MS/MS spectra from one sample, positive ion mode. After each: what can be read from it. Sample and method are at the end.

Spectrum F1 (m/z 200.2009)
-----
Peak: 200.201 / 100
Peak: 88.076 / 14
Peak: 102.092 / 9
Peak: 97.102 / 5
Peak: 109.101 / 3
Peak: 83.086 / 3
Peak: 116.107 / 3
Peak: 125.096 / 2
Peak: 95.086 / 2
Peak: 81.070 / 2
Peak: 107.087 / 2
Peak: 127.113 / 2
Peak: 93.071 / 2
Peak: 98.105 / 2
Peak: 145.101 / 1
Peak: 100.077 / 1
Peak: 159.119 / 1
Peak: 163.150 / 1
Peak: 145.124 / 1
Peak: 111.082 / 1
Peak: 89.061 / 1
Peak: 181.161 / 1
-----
Likely Dodecanamide, CCCCCCCCCCCC(N)=O or a close isomer (C12H25NO, [M+H]+). Retention 5.1 min.
Possible structures for C12H25NO [M+H]+ (probability): Dodecanamide, CCCCCCCCCCCC(N)=O, p=0.72; something else, p=0.28
Assigned peaks: m/z 81.070 C6H9+; m/z 83.086 C6H11+; m/z 88.076 C4H10NO+; m/z 95.086 C7H11+; m/z 97.102 C7H13+; m/z 102.092 C5H12NO+; m/z 109.101 C8H13+; m/z 116.107 C6H14NO+; m/z 200.201 precursor

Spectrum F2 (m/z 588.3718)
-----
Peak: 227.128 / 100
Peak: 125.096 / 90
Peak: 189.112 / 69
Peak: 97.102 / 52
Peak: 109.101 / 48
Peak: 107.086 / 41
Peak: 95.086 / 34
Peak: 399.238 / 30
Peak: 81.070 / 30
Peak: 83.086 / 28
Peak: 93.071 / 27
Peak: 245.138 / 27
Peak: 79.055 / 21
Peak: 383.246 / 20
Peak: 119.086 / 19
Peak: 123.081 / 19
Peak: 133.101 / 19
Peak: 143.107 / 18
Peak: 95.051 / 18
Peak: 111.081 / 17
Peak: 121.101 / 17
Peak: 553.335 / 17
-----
Best ion formula, uncertain: C30H54NO10+. This spectrum alone may not be enough to confirm it. Retention 5.1 min.
Possible structures for C30H50O10 [M+NH4]+ (probability): CC(O)CC1CCC(C(C)C(=O)OC(C)CC2CCC(C(C)C(=O)OC(C)CC3CCC(C(C)C(=O)O)O3)O2)O1 (in silico), p=0.12; something else, p=0.88
Assigned peaks: m/z 79.055 C6H7+; m/z 81.070 C6H9+; m/z 83.086 C6H11+; m/z 95.086 C7H11+; m/z 97.102 C7H13+; m/z 107.086 C8H11+; m/z 109.101 C8H13+; m/z 111.081 C7H11O+; m/z 119.086 C9H11+; m/z 121.101 C9H13+; m/z 123.081 C8H11O+; m/z 125.096 C8H13O+; m/z 133.101 C10H13+; m/z 143.107 C8H15O2+; m/z 189.112 C9H17O4+; m/z 227.128 C12H19O4+; m/z 245.138 C12H21O5+; m/z 399.238 C21H35O7+

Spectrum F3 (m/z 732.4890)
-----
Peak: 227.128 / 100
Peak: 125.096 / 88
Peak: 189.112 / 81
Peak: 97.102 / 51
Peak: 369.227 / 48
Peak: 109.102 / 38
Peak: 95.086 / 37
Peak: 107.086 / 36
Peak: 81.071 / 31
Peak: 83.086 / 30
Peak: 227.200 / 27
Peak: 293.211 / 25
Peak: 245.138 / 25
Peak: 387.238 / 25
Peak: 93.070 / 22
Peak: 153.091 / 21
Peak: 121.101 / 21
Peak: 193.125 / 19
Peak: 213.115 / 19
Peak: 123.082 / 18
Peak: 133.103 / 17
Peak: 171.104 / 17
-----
Formula candidates: C38H70NO12+ (score 0.65, explains 93%). If C38H70NO12+: fragments: 387.238 C20H35O7+, 369.227 C20H33O6+, 293.211 C18H29O3+, 245.138 C12H21O5+, 227.200 C14H27O2+, 227.128 C12H19O4+, 189.112 C9H17O4+, 153.091 C9H13O2+, 125.096 C8H13O+, 121.101 C9H13+, 109.102 C8H13+, 107.086 C8H11+, 97.102 C7H13+, 95.086 C7H11+, 93.070 C7H9+, 83.086 C6H11+, 81.071 C6H9+. Retention 5.2 min.

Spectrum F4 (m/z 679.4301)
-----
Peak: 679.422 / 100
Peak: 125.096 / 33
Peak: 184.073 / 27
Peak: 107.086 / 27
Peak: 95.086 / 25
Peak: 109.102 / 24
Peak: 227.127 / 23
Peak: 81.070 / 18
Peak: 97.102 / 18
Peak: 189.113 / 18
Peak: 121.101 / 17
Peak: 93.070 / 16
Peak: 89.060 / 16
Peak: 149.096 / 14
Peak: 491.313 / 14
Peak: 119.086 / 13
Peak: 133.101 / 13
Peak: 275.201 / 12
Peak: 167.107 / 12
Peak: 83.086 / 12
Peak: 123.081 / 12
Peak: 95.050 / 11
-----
Fragments with one fitting formula: 149.096 C10H13O+, 133.101 C10H13+, 125.096 C8H13O+, 123.081 C8H11O+, 121.101 C9H13+, 119.086 C9H11+, 109.102 C8H13+, 107.086 C8H11+, 97.102 C7H13+, 95.086 C7H11+, 95.050 C6H7O+, 93.070 C7H9+, 89.060 C4H9O2+, 83.086 C6H11+, 81.070 C6H9+. Often a marker: 89.060 (polyethylene glycol unit); isomers are possible. Retention 5.2 min.

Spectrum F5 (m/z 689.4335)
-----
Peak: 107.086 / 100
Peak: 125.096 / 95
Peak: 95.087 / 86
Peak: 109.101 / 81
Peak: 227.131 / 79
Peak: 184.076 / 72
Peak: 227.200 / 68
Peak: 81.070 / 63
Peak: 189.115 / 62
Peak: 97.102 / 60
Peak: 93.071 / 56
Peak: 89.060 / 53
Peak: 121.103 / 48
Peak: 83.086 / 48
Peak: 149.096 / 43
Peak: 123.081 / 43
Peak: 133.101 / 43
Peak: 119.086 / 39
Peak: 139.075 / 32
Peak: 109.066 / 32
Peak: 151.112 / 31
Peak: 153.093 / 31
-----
Fragments with one fitting formula: 151.112 C10H15O+, 149.096 C10H13O+, 133.101 C10H13+, 125.096 C8H13O+, 123.081 C8H11O+, 119.086 C9H11+, 109.101 C8H13+, 107.086 C8H11+, 97.102 C7H13+, 89.060 C4H9O2+, 83.086 C6H11+, 81.070 C6H9+. Often a marker: 89.060 (polyethylene glycol unit); isomers are possible. Retention 5.2 min.

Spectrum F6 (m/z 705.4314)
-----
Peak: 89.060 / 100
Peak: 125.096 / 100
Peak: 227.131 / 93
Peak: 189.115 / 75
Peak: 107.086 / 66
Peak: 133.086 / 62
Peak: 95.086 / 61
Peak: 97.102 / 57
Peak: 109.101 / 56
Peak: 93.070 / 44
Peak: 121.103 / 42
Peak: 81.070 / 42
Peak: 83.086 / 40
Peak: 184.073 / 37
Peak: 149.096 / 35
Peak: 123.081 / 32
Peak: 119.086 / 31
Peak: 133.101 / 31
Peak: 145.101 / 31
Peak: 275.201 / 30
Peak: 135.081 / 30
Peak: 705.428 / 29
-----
Formula candidates: C38H61N2O10+ (score 0.22, explains 95%). Fragments with one fitting formula: 149.096 C10H13O+, 145.101 C11H13+, 135.081 C9H11O+, 133.101 C10H13+, 133.086 C6H13O3+, 125.096 C8H13O+, 123.081 C8H11O+, 119.086 C9H11+, 109.101 C8H13+, 107.086 C8H11+, 97.102 C7H13+, 95.086 C7H11+, 93.070 C7H9+, 89.060 C4H9O2+, 83.086 C6H11+, 81.070 C6H9+. Often a marker: 133.086 (polyethylene glycol unit), 89.060 (polyethylene glycol unit); isomers are possible. Retention 5.2 min.

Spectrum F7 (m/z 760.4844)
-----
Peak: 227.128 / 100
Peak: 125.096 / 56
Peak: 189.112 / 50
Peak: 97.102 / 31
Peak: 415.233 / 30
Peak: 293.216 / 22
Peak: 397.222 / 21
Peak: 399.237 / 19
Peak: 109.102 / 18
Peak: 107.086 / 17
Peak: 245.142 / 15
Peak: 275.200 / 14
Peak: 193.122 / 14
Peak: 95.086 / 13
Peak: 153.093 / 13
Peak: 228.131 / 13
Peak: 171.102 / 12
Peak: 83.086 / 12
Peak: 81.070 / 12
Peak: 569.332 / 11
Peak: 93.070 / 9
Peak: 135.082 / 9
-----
Ion C39H70NO13+, likely [M+NH4]+ of C39H66O13; structure open. Retention 5.2 min.
Assigned peaks: m/z 81.070 C6H9+; m/z 83.086 C6H11+; m/z 93.070 C7H9+; m/z 95.086 C7H11+; m/z 97.102 C7H13+; m/z 107.086 C8H11+; m/z 109.102 C8H13+; m/z 125.096 C8H13O+; m/z 171.102 C9H15O3+; m/z 189.112 C9H17O4+; m/z 193.122 C12H17O2+; m/z 227.128 C12H19O4+; m/z 245.142 C15H19NO2+•; m/z 275.200 C18H27O2+; m/z 397.222 C21H33O7+; m/z 399.237 C21H35O7+; m/z 415.233 C21H35O8+; m/z 569.332 C30H49O10+

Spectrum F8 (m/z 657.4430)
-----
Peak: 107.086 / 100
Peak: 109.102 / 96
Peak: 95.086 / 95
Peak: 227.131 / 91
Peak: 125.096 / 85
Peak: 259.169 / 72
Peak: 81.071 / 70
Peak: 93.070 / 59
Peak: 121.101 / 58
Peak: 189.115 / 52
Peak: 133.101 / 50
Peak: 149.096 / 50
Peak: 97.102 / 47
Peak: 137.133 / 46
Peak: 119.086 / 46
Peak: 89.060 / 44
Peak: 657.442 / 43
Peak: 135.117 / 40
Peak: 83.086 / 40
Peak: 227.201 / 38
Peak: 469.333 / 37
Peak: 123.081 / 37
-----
Tentatively CCCCCCCCCC(=O)OCCOCCOCCOCCOCCOCCOCCOCCOCCOCCOCCO (C32H64O13, [M+H]+). This scan alone may not settle the call. Retention 5.2 min.
Possible structures for C32H64O13 [M+H]+ (probability): CCCCCCCCCC(=O)OCCOCCOCCOCCOCCOCCOCCOCCOCCOCCOCCO, p=0.61; something else, p=0.39
Assigned peaks: m/z 81.071 C6H9+; m/z 83.086 C6H11+; m/z 89.060 C4H9O2+; m/z 93.070 C7H9+; m/z 95.086 C7H11+; m/z 97.102 C7H13+; m/z 107.086 C8H11+; m/z 109.102 C8H13+; m/z 119.086 C9H11+; m/z 121.101 C9H13+; m/z 123.081 C8H11O+; m/z 125.096 C8H13O+; m/z 133.101 C10H13+; m/z 135.117 C10H15+; m/z 137.133 C10H17+; m/z 149.096 C10H13O+; m/z 227.201 C14H27O2+; m/z 259.169 C17H23O2+; m/z 657.442 precursor

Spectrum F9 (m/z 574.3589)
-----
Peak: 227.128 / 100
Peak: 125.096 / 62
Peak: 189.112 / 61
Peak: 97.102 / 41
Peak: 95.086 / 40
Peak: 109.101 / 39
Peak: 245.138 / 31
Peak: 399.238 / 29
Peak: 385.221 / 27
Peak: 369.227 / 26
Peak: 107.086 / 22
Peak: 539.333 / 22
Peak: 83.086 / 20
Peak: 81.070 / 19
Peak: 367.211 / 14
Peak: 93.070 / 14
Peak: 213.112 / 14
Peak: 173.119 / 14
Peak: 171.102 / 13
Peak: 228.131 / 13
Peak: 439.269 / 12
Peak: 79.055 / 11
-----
Formula candidates: C29H52NO10+ (score 0.81, explains 92%). If C29H52NO10+: fragments: 439.269 C24H39O7+, 399.238 C21H35O7+, 385.221 C20H33O7+, 369.227 C20H33O6+, 367.211 C20H31O6+, 245.138 C12H21O5+, 227.128 C12H19O4+, 213.112 C11H17O4+, 189.112 C9H17O4+, 171.102 C9H15O3+, 125.096 C8H13O+, 109.101 C8H13+, 107.086 C8H11+, 97.102 C7H13+, 95.086 C7H11+, 93.070 C7H9+, 83.086 C6H11+, 81.070 C6H9+, 79.055 C6H7+. Retention 5.2 min.

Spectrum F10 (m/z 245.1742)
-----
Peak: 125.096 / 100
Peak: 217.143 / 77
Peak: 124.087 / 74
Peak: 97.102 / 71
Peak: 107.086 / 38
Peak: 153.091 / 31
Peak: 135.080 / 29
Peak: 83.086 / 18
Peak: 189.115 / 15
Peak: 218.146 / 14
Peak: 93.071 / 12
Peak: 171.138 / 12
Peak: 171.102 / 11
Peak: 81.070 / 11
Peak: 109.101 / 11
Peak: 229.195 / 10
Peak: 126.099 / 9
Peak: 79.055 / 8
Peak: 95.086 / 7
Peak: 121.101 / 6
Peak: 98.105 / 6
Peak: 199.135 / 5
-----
Likely Diethyl azelate, CCOC(=O)CCCCCCCC(=O)OCC (C13H24O4, [M+H]+). Retention 5.2 min.
Possible structures for C13H24O4 [M+H]+ (probability): Diethyl azelate, CCOC(=O)CCCCCCCC(=O)OCC, p=0.78; something else, p=0.22
Assigned peaks: m/z 79.055 C6H7+; m/z 81.070 C6H9+; m/z 83.086 C6H11+; m/z 95.086 C7H11+; m/z 97.102 C7H13+; m/z 107.086 C8H11+; m/z 109.101 C8H13+; m/z 121.101 C9H13+; m/z 125.096 C8H13O+; m/z 171.102 C9H15O3+; m/z 171.138 C10H19O2+ (*CCCCCCCC(=O)OCC); m/z 217.143 C11H21O4+

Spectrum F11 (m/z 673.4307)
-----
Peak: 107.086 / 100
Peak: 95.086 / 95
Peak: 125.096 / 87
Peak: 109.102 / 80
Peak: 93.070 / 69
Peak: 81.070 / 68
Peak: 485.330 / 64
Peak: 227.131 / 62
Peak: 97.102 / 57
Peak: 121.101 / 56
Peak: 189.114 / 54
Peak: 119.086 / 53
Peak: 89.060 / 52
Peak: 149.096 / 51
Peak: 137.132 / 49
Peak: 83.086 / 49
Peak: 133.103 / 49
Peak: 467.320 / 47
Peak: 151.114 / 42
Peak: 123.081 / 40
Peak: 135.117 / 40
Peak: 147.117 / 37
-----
Fragments with one fitting formula: 149.096 C10H13O+, 147.117 C11H15+, 137.132 C10H17+, 135.117 C10H15+, 125.096 C8H13O+, 123.081 C8H11O+, 121.101 C9H13+, 119.086 C9H11+, 109.102 C8H13+, 107.086 C8H11+, 97.102 C7H13+, 95.086 C7H11+, 93.070 C7H9+, 89.060 C4H9O2+, 83.086 C6H11+, 81.070 C6H9+. Often a marker: 89.060 (polyethylene glycol unit); isomers are possible. Retention 5.2 min.

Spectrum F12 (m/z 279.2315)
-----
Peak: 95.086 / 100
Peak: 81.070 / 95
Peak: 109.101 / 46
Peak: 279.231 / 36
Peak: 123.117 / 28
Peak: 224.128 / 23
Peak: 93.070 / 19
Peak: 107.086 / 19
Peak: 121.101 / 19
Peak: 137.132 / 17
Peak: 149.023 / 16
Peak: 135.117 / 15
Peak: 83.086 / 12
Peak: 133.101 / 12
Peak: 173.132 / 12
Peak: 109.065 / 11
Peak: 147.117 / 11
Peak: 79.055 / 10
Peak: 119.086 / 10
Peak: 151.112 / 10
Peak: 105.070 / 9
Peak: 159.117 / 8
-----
Likely the lipid FA 18:3 (C18H30O2, [M+H]+). Retention 5.2 min.
Assigned peaks: m/z 79.055 C6H7+; m/z 81.070 C6H9+; m/z 83.086 C6H11+; m/z 93.070 C7H9+; m/z 95.086 C7H11+; m/z 105.070 C8H9+; m/z 107.086 C8H11+; m/z 109.065 C7H9O+; m/z 109.101 C8H13+; m/z 119.086 C9H11+; m/z 121.101 C9H13+; m/z 123.117 C9H15+; m/z 133.101 C10H13+; m/z 135.117 C10H15+; m/z 137.132 C10H17+; m/z 147.117 C11H15+; m/z 151.112 C10H15O+; m/z 279.231 precursor

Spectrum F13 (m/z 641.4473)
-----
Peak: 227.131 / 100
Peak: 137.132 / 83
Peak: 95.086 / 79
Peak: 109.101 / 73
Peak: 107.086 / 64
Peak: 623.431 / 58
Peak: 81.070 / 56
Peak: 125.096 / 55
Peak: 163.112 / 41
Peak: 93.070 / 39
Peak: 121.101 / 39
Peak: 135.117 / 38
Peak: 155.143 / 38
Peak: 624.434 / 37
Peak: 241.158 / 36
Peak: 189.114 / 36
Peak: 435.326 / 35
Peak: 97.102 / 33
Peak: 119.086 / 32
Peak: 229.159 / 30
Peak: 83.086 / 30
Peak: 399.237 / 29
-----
Best ion formula, uncertain: C32H65O12+. This scan alone may not settle the call. Retention 5.2 min.
Assigned peaks: m/z 81.070 C6H9+; m/z 83.086 C6H11+; m/z 93.070 C7H9+; m/z 95.086 C7H11+; m/z 97.102 C7H13+; m/z 107.086 C8H11+; m/z 109.101 C8H13+; m/z 119.086 C9H11+; m/z 121.101 C9H13+; m/z 125.096 C8H13O+; m/z 135.117 C10H15+; m/z 137.132 C10H17+; m/z 155.143 C10H19O+; m/z 163.112 C11H15O+; m/z 229.159 C16H21O+; m/z 241.158 C17H21O+

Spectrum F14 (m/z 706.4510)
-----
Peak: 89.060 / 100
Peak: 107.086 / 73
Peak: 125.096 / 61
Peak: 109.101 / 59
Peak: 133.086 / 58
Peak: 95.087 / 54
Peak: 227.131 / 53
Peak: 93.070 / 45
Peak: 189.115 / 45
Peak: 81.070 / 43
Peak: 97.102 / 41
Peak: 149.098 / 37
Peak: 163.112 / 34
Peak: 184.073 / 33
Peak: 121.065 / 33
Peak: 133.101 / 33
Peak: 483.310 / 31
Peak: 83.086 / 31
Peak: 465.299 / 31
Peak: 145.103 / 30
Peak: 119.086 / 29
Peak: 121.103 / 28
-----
Fragments with one fitting formula: 163.112 C11H15O+, 133.101 C10H13+, 133.086 C6H13O3+, 125.096 C8H13O+, 121.065 C8H9O+, 119.086 C9H11+, 109.101 C8H13+, 107.086 C8H11+, 97.102 C7H13+, 93.070 C7H9+, 89.060 C4H9O2+, 83.086 C6H11+, 81.070 C6H9+. Often a marker: 133.086 (polyethylene glycol unit), 89.060 (polyethylene glycol unit); isomers are possible. Retention 5.2 min.

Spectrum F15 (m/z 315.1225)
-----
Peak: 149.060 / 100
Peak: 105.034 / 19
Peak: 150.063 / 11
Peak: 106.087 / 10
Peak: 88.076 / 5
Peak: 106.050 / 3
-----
Likely Diethylene glycol dibenzoate, O=C(OCCOCCOC(=O)c1ccccc1)c1ccccc1 or a close isomer (C18H18O5, [M+H]+). Retention 5.2 min.
Possible structures for C18H18O5 [M+H]+ (probability): Diethylene glycol dibenzoate, O=C(OCCOCCOC(=O)c1ccccc1)c1ccccc1, p=0.42; something else, p=0.58
Assigned peaks: m/z 105.034 C7H5O+; m/z 149.060 C9H9O2+

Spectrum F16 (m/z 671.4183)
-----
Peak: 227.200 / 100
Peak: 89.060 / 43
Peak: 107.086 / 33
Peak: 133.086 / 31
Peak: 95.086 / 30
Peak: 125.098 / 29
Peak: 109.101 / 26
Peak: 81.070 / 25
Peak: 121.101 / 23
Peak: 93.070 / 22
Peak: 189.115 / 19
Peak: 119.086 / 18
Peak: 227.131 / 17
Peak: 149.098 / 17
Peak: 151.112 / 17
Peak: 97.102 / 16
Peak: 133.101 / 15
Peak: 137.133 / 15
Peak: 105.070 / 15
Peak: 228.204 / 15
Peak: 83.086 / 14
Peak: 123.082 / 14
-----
Fragments with one fitting formula: 151.112 C10H15O+, 137.133 C10H17+, 133.101 C10H13+, 133.086 C6H13O3+, 121.101 C9H13+, 119.086 C9H11+, 109.101 C8H13+, 107.086 C8H11+, 105.070 C8H9+, 97.102 C7H13+, 95.086 C7H11+, 93.070 C7H9+, 89.060 C4H9O2+, 83.086 C6H11+, 81.070 C6H9+. Often a marker: 133.086 (polyethylene glycol unit), 89.060 (polyethylene glycol unit); isomers are possible. Retention 5.2 min.

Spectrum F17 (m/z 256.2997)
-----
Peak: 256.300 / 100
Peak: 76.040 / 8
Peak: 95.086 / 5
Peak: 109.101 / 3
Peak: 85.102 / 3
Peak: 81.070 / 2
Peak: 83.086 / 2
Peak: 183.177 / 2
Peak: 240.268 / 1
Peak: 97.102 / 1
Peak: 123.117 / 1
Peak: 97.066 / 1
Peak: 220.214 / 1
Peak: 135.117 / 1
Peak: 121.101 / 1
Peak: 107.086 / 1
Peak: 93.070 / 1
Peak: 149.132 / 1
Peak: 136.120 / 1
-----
Ion formula C17H38N+; adduct and structure open. Retention 5.2 min.

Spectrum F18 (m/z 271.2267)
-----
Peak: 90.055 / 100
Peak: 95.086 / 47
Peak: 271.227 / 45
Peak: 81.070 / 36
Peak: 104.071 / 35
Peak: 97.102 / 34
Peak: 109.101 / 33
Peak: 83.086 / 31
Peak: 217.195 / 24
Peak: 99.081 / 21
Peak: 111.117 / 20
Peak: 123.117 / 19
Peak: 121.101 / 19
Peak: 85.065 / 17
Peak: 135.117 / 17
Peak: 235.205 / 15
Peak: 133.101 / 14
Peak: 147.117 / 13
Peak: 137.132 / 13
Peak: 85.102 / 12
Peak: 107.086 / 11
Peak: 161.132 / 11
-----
Ion C16H31O3+, likely [M+H]+ of C16H30O3; structure open. Retention 5.3 min.
Assigned peaks: m/z 81.070 C6H9+; m/z 83.086 C6H11+; m/z 85.065 C5H9O+; m/z 85.102 C6H13+; m/z 95.086 C7H11+; m/z 97.102 C7H13+; m/z 99.081 C6H11O+; m/z 107.086 C8H11+; m/z 109.101 C8H13+; m/z 111.117 C8H15+; m/z 121.101 C9H13+; m/z 123.117 C9H15+; m/z 133.101 C10H13+; m/z 135.117 C10H15+; m/z 137.132 C10H17+; m/z 147.117 C11H15+; m/z 217.195 C16H25+; m/z 235.205 C16H27O+; m/z 271.227 precursor

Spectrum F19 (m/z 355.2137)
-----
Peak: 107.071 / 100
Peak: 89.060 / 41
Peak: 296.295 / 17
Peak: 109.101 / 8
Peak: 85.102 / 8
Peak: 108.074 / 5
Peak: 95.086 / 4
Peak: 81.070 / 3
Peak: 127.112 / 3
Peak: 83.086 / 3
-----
Tentatively 2-(2-dodecoxyethoxy)ethyl hydrogen sulfate, CCCCCCCCCCCCOCCOCCOS(=O)(=O)O or a related isomer (C16H34O6S, [M+H]+). Retention 5.3 min.
Possible structures for C16H34O6S [M+H]+ (probability): 2-(2-dodecoxyethoxy)ethyl hydrogen sulfate, CCCCCCCCCCCCOCCOCCOS(=O)(=O)O, p=0.55; something else, p=0.45
Assigned peaks: m/z 85.102 C6H13+; m/z 89.060 C4H9O2+; m/z 95.086 C7H11+; m/z 107.071 C4H11O3+; m/z 109.101 C8H13+

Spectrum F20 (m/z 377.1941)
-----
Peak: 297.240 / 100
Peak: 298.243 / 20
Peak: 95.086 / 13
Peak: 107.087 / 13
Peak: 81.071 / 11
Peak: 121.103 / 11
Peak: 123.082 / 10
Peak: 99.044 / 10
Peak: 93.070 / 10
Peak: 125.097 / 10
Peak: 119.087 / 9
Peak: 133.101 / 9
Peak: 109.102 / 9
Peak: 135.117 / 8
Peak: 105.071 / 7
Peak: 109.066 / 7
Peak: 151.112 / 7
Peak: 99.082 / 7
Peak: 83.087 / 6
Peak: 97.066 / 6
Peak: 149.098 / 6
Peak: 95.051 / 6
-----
Best ion formula, uncertain: C19H30NaO6+. Much of the strong signal is not assigned to this ion. Retention 5.3 min.

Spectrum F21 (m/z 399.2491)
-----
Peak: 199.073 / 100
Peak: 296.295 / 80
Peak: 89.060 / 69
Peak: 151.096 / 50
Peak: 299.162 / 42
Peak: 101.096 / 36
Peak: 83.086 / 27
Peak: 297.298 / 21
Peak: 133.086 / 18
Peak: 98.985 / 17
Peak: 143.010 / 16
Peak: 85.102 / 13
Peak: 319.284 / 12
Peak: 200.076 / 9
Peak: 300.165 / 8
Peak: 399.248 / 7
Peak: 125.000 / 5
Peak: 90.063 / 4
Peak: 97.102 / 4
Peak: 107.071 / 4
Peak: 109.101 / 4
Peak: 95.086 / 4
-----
Tentatively Tri(butoxyethyl)phosphate, CCCCOCCOP(=O)(OCCOCCCC)OCCOCCCC or a related isomer (C18H39O7P, [M+H]+). This scan alone may not settle the call. Retention 5.3 min.
Possible structures for C18H39O7P [M+H]+ (probability): Tri(butoxyethyl)phosphate, CCCCOCCOP(=O)(OCCOCCCC)OCCOCCCC, p=0.31; something else, p=0.69
Assigned peaks: m/z 83.086 C6H11+; m/z 85.102 C6H13+; m/z 89.060 C4H9O2+; m/z 98.985 H4O4P+; m/z 101.096 C6H13O+; m/z 125.000 C2H6O4P+; m/z 133.086 C6H13O3+; m/z 143.010 C2H8O5P+; m/z 151.096 C6H15O4+; m/z 199.073 C6H16O5P+; m/z 299.162 C12H28O6P+; m/z 319.284 C18H39O4+; m/z 399.248 precursor

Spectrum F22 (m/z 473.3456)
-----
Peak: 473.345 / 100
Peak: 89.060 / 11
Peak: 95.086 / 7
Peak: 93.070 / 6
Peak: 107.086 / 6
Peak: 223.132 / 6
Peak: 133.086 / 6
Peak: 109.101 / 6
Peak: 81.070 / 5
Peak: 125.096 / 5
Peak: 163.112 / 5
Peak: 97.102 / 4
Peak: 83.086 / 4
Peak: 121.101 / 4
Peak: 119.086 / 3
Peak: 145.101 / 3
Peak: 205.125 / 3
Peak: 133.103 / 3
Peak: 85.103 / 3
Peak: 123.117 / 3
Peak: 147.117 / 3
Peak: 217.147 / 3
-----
Ion C24H50NaO7+, likely [M+Na]+ of C24H50O7; structure open. This ion alone may not settle the call. Retention 5.3 min.
Assigned peaks: m/z 81.070 C6H9+; m/z 83.086 C6H11+; m/z 93.070 C7H9+; m/z 95.086 C7H11+; m/z 97.102 C7H13+; m/z 107.086 C8H11+; m/z 109.101 C8H13+; m/z 119.086 C9H11+; m/z 121.101 C9H13+; m/z 123.117 C9H15+; m/z 125.096 C8H13O+; m/z 145.101 C11H13+; m/z 147.117 C11H15+; m/z 163.112 C11H15O+; m/z 223.132 C13H19O3+; m/z 473.345 precursor

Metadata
Listed for the study as a whole: Homo sapiens, environmental samples
MS platform: Orbitrap (Q-Exactive)
Study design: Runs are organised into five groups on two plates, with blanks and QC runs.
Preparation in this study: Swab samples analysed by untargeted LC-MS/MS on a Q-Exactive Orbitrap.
Material: swab
MassIVE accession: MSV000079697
